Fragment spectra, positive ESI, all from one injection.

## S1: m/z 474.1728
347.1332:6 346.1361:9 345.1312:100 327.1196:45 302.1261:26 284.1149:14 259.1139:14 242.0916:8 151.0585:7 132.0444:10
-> [M+H]+ of C20H23N7O7, probably Folinic acid, Nc1nc(=O)c2c([nH]1)NCC(CNc1ccc(C(=O)NC(CCC(=O)O)C(=O)O)cc1)N2C=O. Likely class: Carboxylic acids and derivatives. (p = 0.71). Retention time: 2.6 min.
Candidates for C20H23N7O7 [M+H]+, with the chance of each: Folinic acid, Nc1nc(=O)c2c([nH]1)NCC(CNc1ccc(C(=O)NC(CCC(=O)O)C(=O)O)cc1)N2C=O, p=0.71; CN1C(=O)c2nc(N)nc(=O)n2CC1CNc1ccc(C(=O)NC(CCC(=O)O)C(=O)O)cc1, p=0.05; 10-Formyltetrahydrofolate, Nc1nc2c(c(=O)[nH]1)NC(CN(C=O)c1ccc(C(=O)NC(CCC(=O)O)C(=O)O)cc1)CN2, p=0.03; none of these, p=0.21
Fragment ions: 132.0444 C8H6NO+; 242.0916 C13H12N3O2+; 259.1139 C8H15N6O4+; 284.1149 C14H14N5O2+; 345.1312 C15H17N6O4+

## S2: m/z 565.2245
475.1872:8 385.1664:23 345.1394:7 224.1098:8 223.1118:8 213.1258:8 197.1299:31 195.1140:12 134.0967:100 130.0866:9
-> Low-mass fragments fit 134.0967 C9H12N+, 130.0866 C6H12NO2+. Retention time: 2.7 min.

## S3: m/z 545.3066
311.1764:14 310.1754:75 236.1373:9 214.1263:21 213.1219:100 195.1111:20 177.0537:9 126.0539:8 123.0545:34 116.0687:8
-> Likely formula C27H40N6O6 ([M+H]+, ion C27H41N6O6+). (p = 0.75). Retention time: 3.2 min.
Fragment ions: 123.0545 C6H7N2O+; 126.0539 C6H8NO2+; 177.0537 C10H9O3+; 195.1111 C8H13N5O+•; 310.1754 C15H24N3O4+

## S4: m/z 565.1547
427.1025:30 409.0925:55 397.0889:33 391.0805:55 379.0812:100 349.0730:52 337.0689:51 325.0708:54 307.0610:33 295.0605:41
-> Composition C26H29O14+; not identified further. Retention time: 3.3 min.

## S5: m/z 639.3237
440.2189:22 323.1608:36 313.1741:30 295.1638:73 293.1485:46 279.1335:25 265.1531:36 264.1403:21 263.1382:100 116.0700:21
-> Best ion formula, uncertain: C30H47N4O11+. (p = 0.64). Retention time: 3.5 min.
Candidates for C30H46N4O11 [M+H]+, with the chance of each: CC(C)CC(NC(=O)C(NCC(=O)C(O)C(O)C(O)CO)C(C)O)C(=O)NC(Cc1ccccc1)C(=O)N1CCCC1C(=O)O (in silico), p=0.14; none of these, p=0.86
Fragment ions: 116.0700 C5H10NO2+; 263.1382 C14H19N2O3+; 265.1531 C14H21N2O3+; 279.1335 C14H19N2O4+; 293.1485 C15H21N2O4+; 295.1638 C15H23N2O4+; 313.1741 C15H25N2O5+; 323.1608 C16H23N2O5+; 440.2189 C26H32O6+•

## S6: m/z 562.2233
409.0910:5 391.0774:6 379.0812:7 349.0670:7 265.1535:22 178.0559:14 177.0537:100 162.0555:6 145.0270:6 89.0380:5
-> Likely formula C27H35N3O8S ([M+H]+, ion C27H36N3O8S+). Likely class: Cinnamic acids and derivatives. (p = 0.80). Retention time: 3.5 min.
Candidates for C27H35N3O8S [M+H]+, with the chance of each: COc1cc(C=CC(=O)NCCCCNC(=O)CC(SCC(N)C(=O)O)c2ccc(O)c(OC)c2)ccc1O (in silico), p=0.17; none of these, p=0.83
Fragment ions: 89.0380 C7H5+; 162.0555 C9H8NO2+; 177.0537 C10H9O3+; 265.1535 C14H21N2O3+; 349.0670 C15H13N2O8+

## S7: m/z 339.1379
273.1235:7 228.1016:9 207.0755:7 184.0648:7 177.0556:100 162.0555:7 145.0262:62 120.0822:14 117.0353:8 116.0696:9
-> Low-mass fragments fit 116.0696 C5H10NO2+. Retention time: 3.7 min.

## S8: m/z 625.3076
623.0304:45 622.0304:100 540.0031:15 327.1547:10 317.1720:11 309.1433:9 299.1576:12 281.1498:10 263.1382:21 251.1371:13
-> Likely formula C29H44N4O11 ([M+H]+, ion C29H45N4O11+). Much of the strong signal is not assigned to this ion. Retention time: 3.8 min.

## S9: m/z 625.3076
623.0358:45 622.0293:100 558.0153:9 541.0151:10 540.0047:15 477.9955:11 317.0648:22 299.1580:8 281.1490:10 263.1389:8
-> Likely formula C29H44N4O11 ([M+H]+, ion C29H45N4O11+). Much of the strong signal is not assigned to this ion. Retention time: 3.8 min.

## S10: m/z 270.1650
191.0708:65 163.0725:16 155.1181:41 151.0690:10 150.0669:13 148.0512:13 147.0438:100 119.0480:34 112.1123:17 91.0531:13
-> Low-mass fragments fit 155.1181 C8H15N2O+, 112.1123 C7H14N+. Retention time: 3.9 min.

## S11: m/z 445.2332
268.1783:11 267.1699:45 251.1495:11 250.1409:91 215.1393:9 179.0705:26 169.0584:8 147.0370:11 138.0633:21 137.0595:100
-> [M+H]+ of C24H32N2O6; best candidate, uncertain: JBIR-94, COc1cc(CCC(=O)NCCCCNC(=O)CCc2ccc(O)c(OC)c2)ccc1O. (p = 0.57). Retention time: 3.9 min.
Candidates for C24H32N2O6 [M+H]+, with the chance of each: JBIR-94, COc1cc(CCC(=O)NCCCCNC(=O)CCc2ccc(O)c(OC)c2)ccc1O, p=0.57; COc1ccc(CCC(=O)NCCCCNC(=O)CCc2ccc(OC)c(O)c2)cc1O (in silico), p=0.03; none of these, p=0.40
Fragment ions: 137.0595 C8H9O2+; 179.0705 C10H11O3+; 215.1393 C10H19N2O3+; 251.1495 C11H23O6+; 267.1699 C14H23N2O3+; 268.1783 C14H24N2O3+•

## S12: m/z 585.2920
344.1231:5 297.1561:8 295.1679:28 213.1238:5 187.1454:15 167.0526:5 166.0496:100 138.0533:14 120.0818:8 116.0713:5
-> Best ion formula, uncertain: C30H41N4O8+. Another ion of the same compound would help confirm this. (p = 0.52). Retention time: 4.0 min.
Fragment ions: 116.0713 C5H10NO2+; 138.0533 C5H6N4O+•; 166.0496 C8H8NO3+; 213.1238 C10H17N2O3+; 295.1679 C20H23O2+; 297.1561 C13H21N4O4+; 344.1231 C17H18N3O5+

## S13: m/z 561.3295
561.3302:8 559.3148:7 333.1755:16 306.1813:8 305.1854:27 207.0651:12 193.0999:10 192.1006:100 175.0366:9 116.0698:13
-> Likely formula C29H44N4O7 ([M+H]+, ion C29H45N4O7+). This scan alone may not settle the call. (p = 0.84). Retention time: 4.1 min.
Fragment ions: 116.0698 C5H10NO2+; 193.0999 C15H13+; 305.1854 C17H25N2O3+; 306.1813 C16H24N3O3+; 333.1755 C13H25N4O6+; 561.3302 precursor

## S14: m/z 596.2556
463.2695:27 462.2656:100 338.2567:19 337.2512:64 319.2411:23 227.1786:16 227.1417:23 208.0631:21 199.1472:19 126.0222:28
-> [M+H]+ of C26H45NO10S2; a weak lead is 3-Sulfocholyltaurine, CC(CCC(=O)NCCS(=O)(=O)O)C1CCC2C3C(O)CC4CC(OS(=O)(=O)O)CCC4(C)C3CC(O)C12C or something close to it. Likely class: Steroids and steroid derivatives. (p = 0.52). Retention time: 4.1 min.
Candidates for C26H45NO10S2 [M+H]+, with the chance of each: 3-Sulfocholyltaurine, CC(CCC(=O)NCCS(=O)(=O)O)C1CCC2C3C(O)CC4CC(OS(=O)(=O)O)CCC4(C)C3CC(O)C12C, p=0.40; CC(CCC(=O)NCCS(=O)(=O)O)C1CCC2C3C(OS(=O)(=O)O)CC4CC(O)CCC4(C)C3CC(O)C12C, p=0.13; CC(CCC(=O)NCCS(=O)(=O)O)C1CCC2C3C(OS(=O)(=O)O)C(O)C4CC(O)CCC4(C)C3CCC12C, p=0.06; none of these, p=0.41
Fragment ions: 126.0222 C2H8NO3S+; 199.1472 C15H19+; 208.0631 C7H14NO4S+; 227.1417 C16H19O+; 227.1786 C17H23+; 319.2411 C24H31+; 337.2512 C24H33O+

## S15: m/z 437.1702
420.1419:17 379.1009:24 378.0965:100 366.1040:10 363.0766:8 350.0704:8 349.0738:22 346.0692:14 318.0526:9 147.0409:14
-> Neutral losses: NH3 to 420.1419, C3H9N to 378.0965. Retention time: 4.1 min.

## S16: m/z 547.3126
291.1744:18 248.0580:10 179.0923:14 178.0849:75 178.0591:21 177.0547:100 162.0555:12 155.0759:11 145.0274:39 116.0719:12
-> Likely formula C28H42N4O7 ([M+H]+, ion C28H43N4O7+). This scan alone may not settle the call. (p = 0.75). Retention time: 4.2 min.
Fragment ions: 145.0274 C9H5O2+; 162.0555 C9H8NO2+; 177.0547 C10H9O3+; 291.1744 C21H23O+

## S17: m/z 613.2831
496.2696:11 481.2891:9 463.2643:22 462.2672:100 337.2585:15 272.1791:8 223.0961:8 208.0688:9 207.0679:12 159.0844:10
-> Best ion formula, uncertain: C26H49N2O10S2+. (p = 0.56). Retention time: 4.2 min.
Candidates for C26H45NO10S2 [M+NH4]+, with the chance of each: 3-Sulfocholyltaurine, CC(CCC(=O)NCCS(=O)(=O)O)C1CCC2C3C(O)CC4CC(OS(=O)(=O)O)CCC4(C)C3CC(O)C12C, p=0.39; none of these, p=0.61
Fragment ions: 159.0844 C8H15OS+; 207.0679 C8H15O4S+; 223.0961 C12H15O4+; 337.2585 C17H37O6+; 481.2891 C25H41N2O7+

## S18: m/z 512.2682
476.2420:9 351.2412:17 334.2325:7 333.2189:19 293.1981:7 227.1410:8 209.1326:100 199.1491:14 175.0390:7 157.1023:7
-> Composition C26H42NO7S+; not identified further. This scan alone may not settle the call. (p = 0.93). Retention time: 4.2 min.
Fragment ions: 175.0390 C10H7O3+; 209.1326 C16H17+; 333.2189 C24H29O+

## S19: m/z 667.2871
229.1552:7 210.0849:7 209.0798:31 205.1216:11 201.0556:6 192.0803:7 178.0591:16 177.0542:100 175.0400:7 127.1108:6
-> Best ion formula, uncertain: C35H43N2O11+. This scan alone may not settle the call. (p = 0.74). Retention time: 4.3 min.
Fragment ions: 127.1108 C8H15O+; 177.0542 C10H9O3+; 192.0803 C14H10N+; 201.0556 C12H9O3+; 205.1216 C13H17O2+; 209.0798 C11H13O4+; 229.1552 C11H21N2O3+

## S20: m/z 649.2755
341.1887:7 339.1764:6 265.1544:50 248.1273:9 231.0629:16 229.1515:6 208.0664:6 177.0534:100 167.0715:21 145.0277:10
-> Likely formula C35H40N2O10 ([M+H]+, ion C35H41N2O10+). This scan alone may not settle the call. (p = 0.76). Retention time: 4.3 min.
Fragment ions: 145.0277 C9H5O2+; 177.0534 C10H9O3+; 248.1273 C14H18NO3+; 265.1544 C14H21N2O3+; 339.1764 C13H27N2O8+; 341.1887 C25H25O+

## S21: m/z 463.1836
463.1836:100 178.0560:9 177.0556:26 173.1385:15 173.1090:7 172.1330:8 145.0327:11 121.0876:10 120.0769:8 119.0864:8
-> Best ion formula, uncertain: C24H28N2NaO6+. Another ion of the same compound would help confirm this. Retention time: 4.4 min.

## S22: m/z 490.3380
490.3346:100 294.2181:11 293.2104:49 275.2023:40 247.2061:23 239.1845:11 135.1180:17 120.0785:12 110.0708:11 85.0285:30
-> Low-mass fragments fit 110.0708 C5H8N3+, 85.0285 C4H5O2+. Possible markers: 110.0708 (histidine immonium). Retention time: 4.4 min.

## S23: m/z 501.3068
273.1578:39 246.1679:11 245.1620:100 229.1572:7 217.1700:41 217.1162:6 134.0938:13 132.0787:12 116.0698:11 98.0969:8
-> Likely formula C27H40N4O5 ([M+H]+, ion C27H41N4O5+). This scan alone may not settle the call. (p = 0.72). Retention time: 4.5 min.
Fragment ions: 98.0969 C6H12N+; 116.0698 C5H10NO2+; 217.1700 C14H21N2+; 273.1578 C16H21N2O2+

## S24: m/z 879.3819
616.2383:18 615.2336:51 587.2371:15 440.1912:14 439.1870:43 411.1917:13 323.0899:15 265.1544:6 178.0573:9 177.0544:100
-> Likely formula C48H54N4O12 ([M+H]+, ion C48H55N4O12+). (p = 0.73). Retention time: 4.6 min.
Fragment ions: 177.0544 C10H9O3+; 265.1544 C14H21N2O3+; 323.0899 C19H15O5+; 411.1917 C23H27N2O5+

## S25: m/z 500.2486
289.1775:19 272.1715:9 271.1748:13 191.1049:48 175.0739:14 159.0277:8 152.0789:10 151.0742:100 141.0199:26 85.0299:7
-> Composition C24H38NO10+; not identified further. This scan alone may not settle the call. (p = 0.97). Retention time: 4.8 min.
Fragment ions: 151.0742 C9H11O2+; 159.0277 C6H7O5+

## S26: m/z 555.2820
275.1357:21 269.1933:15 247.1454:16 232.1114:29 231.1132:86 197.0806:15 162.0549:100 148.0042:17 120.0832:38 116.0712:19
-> Likely formula C29H38N4O7 ([M+H]+, ion C29H39N4O7+). This scan alone may not settle the call. (p = 0.78). Retention time: 4.8 min.
Candidates for C29H38N4O7 [M+H]+, with the chance of each: CC(C)CC(N)C(=O)NC(C(=O)NC(Cc1ccccc1)C(=O)N1CCCC1C(=O)O)C(O)c1ccc(O)cc1 (in silico), p=0.10; none of these, p=0.90
Fragment ions: 116.0712 C5H10NO2+; 162.0549 C9H8NO2+; 231.1132 C13H15N2O2+; 232.1114 C17H14N+

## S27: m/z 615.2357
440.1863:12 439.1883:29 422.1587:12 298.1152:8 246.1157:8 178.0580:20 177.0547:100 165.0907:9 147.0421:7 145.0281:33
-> Best ion formula, uncertain: C34H35N2O9+. (p = 0.66). Retention time: 4.9 min.
Fragment ions: 145.0281 C9H5O2+; 165.0907 C10H13O2+; 177.0547 C10H9O3+; 422.1587 C24H24NO6+; 440.1863 C28H26NO4+

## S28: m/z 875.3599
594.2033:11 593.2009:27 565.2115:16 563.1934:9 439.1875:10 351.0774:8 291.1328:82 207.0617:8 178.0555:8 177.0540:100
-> Best ion formula, uncertain: C46H55N2O15+. (p = 0.53). Retention time: 4.9 min.
Fragment ions: 177.0540 C10H9O3+; 207.0617 C6H11N2O6+; 291.1328 C15H19N2O4+; 565.2115 C24H37O15+; 593.2009 C32H33O11+

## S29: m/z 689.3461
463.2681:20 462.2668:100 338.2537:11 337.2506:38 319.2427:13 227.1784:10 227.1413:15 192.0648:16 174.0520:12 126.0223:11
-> Best ion formula, uncertain: C36H53N2O9S+. (p = 0.53). Retention time: 5.3 min.
Candidates for C36H52N2O9S [M+H]+, with the chance of each: CC(CCC(=O)NCCS(=O)(=O)O)C1CCC2C3C(O)CC4CC(OC(=O)CC5C(=O)Nc6ccccc65)CCC4(C)C3CC(O)C12C (in silico), p=0.16; none of these, p=0.84
Fragment ions: 126.0223 C2H8NO3S+; 192.0648 C10H10NO3+; 227.1413 C16H19O+; 227.1784 C17H23+

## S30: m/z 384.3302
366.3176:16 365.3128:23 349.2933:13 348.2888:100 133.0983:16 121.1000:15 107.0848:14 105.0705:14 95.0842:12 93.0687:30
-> Low-mass fragments fit 107.0848 C8H11+, 105.0705 C8H9+. Retention time: 5.3 min.

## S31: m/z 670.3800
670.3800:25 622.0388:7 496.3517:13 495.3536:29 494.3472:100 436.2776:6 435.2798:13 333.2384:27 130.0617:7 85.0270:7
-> Likely formula C34H55NO12 ([M+H]+, ion C34H56NO12+). (p = 0.84). Retention time: 5.4 min.
Candidates for C34H55NO12 [M+H]+, with the chance of each: C[N+](C)(C)CC(CC(=O)[O-])OC(=O)CCCCCCCCCCCCCCc1cc(O)cc(OC2OC(C(=O)O)C(O)C(O)C2O)c1 (in silico), p=0.22; none of these, p=0.78
Fragment ions: 494.3472 C28H48NO6+; 495.3536 C25H51O9+; 670.3800 precursor

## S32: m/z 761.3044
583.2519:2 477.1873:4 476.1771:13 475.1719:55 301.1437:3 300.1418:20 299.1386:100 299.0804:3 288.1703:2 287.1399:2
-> [M+H]+ of C39H44N4O12; a weak lead is Bilirubin glucuronide, C=CC1=C(C)C(=Cc2[nH]c(Cc3[nH]c(C=C4NC(=O)C(C)=C4C=C)c(C)c3CCC(=O)O)c(CCC(=O)OC3OC(C(=O)O)C(O)C(O)C3O)c2C)NC1=O or something close to it. Likely class: Tetrapyrroles and derivatives. (p = 0.53). Retention time: 5.7 min.
Candidates for C39H44N4O12 [M+H]+, with the chance of each: Bilirubin glucuronide, C=CC1=C(C)C(=Cc2[nH]c(Cc3[nH]c(C=C4NC(=O)C(C)=C4C=C)c(C)c3CCC(=O)O)c(CCC(=O)OC3OC(C(=O)O)C(O)C(O)C3O)c2C)NC1=O, p=0.23; mono(glucosyluronic acid)bilirubin, C=CC1=C(C)C(=Cc2[nH]c(Cc3[nH]c(C=C4NC(=O)C(C)=C4C=C)c(C)c3CCC(=O)OC3OC(C(=O)O)C(O)C(O)C3O)c(CCC(=O)O)c2C)NC1=O, p=0.21; C=CC1=C(C)C(=Cc2[nH]c(Cc3[nH]c(C=C4NC(=O)C(C)=C4C=C)c(C)c3CCC(=O)O)c(CCC(=O)OC3C(O)C(O)OC(C(=O)O)C3O)c2C)NC1=O, p=0.03; C=CC1=C(C)C(=Cc2[nH]c(Cc3[nH]c(C=C4NC(=O)C(C)=C4C=C)c(C)c3CCC(=O)O)c(CCC(=O)OC3C(O)OC(C(=O)O)C(O)C3O)c2C)NC1=O, p=0.03; none of these, p=0.50
Fragment ions: 299.1386 C17H19N2O3+

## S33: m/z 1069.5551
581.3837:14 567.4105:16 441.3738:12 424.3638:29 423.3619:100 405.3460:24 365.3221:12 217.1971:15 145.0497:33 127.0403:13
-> Likely Soyasaponin bg, CC1=C(O)C(=O)CC(OC2CC(C)(C)CC3C4=CCC5C6(C)CCC(OC7OC(C(=O)O)C(O)C(O)C7OC7OC(CO)C(O)C(O)C7OC7OC(C)C(O)C(O)C7O)C(C)(CO)C6CCC5(C)C4(C)CCC23C)O1 or a close isomer (C54H84O21, [M+H]+). This scan alone may not settle the call. (p = 0.79). Retention time: 5.7 min.
Candidates for C54H84O21 [M+H]+, with the chance of each: Soyasaponin bg, CC1=C(O)C(=O)CC(OC2CC(C)(C)CC3C4=CCC5C6(C)CCC(OC7OC(C(=O)O)C(O)C(O)C7OC7OC(CO)C(O)C(O)C7OC7OC(C)C(O)C(O)C7O)C(C)(CO)C6CCC5(C)C4(C)CCC23C)O1, p=0.79; none of these, p=0.21
Fragment ions: 145.0497 C6H9O4+; 423.3619 C30H47O+; 441.3738 C30H49O2+

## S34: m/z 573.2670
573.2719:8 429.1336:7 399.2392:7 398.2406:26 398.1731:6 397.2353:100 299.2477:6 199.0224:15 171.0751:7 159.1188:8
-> Best ion formula, uncertain: C29H42NaO10+. (p = 0.54). Retention time: 5.8 min.
Fragment ions: 199.0224 C8H7O6+; 397.2353 C23H34NaO4+; 573.2719 precursor

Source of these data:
Species: Mus musculus
Instrument: maXis
Preparation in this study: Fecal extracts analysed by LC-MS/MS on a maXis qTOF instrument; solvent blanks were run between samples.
Treatment: antibiotics (ampicillin, vancomycin, neomycin, metronidazole) and bile acid gavage
Method: maXis qTOF, LC-MS/MS
Time: 24 hours
Material: feces
Title: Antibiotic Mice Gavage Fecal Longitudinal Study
